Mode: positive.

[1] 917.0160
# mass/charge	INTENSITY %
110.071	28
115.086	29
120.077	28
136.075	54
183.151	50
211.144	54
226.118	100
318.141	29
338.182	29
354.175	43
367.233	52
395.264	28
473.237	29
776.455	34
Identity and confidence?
Low-mass fragments fit 115.086 C5H11N2O+. Observed at 280 s.

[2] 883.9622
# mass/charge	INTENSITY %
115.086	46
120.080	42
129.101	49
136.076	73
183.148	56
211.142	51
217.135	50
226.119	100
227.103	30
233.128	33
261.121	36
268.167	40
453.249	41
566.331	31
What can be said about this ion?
Low-mass fragments fit 115.086 C5H11N2O+. Observed at 281 s.

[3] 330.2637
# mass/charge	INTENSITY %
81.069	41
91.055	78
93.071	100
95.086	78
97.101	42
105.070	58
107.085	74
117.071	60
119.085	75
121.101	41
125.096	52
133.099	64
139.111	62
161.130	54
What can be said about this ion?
Ion formula probably C18H36NO4+. A better scan would help confirm this. Observed at 364 s.

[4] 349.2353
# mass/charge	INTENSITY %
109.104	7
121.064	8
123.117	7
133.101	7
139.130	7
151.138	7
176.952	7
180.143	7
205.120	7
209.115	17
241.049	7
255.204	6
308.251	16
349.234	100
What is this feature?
Low-mass fragments fit 123.117 C9H15+. Observed at 418 s.

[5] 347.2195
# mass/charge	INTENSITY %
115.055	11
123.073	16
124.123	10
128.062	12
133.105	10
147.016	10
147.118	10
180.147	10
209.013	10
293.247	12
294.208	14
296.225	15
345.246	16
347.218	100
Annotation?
Ion formula probably C19H32NaO4+. This ion alone may not settle the call. Observed at 445 s.

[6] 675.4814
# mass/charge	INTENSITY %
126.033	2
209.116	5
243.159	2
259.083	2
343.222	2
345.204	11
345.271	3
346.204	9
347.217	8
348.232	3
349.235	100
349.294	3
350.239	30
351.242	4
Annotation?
Ion formula probably C38H68NaO8+. Observed at 425 s.

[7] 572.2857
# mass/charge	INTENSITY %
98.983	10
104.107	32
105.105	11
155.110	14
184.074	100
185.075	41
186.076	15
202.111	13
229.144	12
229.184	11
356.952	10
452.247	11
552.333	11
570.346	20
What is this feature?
Low-mass fragments fit 104.107 C5H14NO+. Commonly read as 104.107 (choline), though other structures fit. Observed at 247 s.

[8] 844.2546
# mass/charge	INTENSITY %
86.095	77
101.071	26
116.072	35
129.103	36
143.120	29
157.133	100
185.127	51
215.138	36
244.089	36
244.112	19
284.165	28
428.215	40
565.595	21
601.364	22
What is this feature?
Low-mass fragments fit 116.072 C5H10NO2+, 101.071 C4H9N2O+, 86.095 C5H12N+. Commonly read as 86.095 (leucine or isoleucine immonium), though other structures fit. Observed at 220 s.

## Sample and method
Organism: Homo sapiens
Acquired on: maXis
Study design: Untargeted LC-MS metabolomics of human breast milk samples to detect maternal drugs and dietary compounds in milk. The runs are milk samples from mothers plus blanks; there is no experimental group design.
Material: breast milk
Method: RPLC positive mode, maXis impact HD
Title: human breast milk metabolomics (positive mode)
Keywords: breast milk, prenatal, drugs
